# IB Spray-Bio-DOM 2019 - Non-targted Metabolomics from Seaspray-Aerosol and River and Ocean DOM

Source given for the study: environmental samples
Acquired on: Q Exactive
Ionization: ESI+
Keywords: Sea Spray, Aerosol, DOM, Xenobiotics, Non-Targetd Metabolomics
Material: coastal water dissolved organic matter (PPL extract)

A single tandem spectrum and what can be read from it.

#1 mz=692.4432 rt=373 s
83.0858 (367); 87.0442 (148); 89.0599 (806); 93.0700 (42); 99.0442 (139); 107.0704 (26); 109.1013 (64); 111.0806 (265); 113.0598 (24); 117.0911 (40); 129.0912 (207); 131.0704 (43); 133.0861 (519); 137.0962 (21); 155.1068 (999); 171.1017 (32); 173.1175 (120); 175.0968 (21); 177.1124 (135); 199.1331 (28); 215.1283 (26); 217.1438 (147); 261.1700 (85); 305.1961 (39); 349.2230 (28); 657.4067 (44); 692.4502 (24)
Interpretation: By mass alone: 173.1175 C9H17O3+, 155.1068 C9H15O2+, 129.0912 C7H13O2+, 111.0806 C7H11O+, 109.1013 C8H13+, 99.0442 C5H7O2+, 89.0599 C4H9O2+, 87.0442 C4H7O2+, 83.0858 C6H11+. Often a marker: 89.0599 (polyethylene glycol unit); isomers are possible. Tentative formulas, best first: C31H66NO15+ 0.28. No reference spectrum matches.
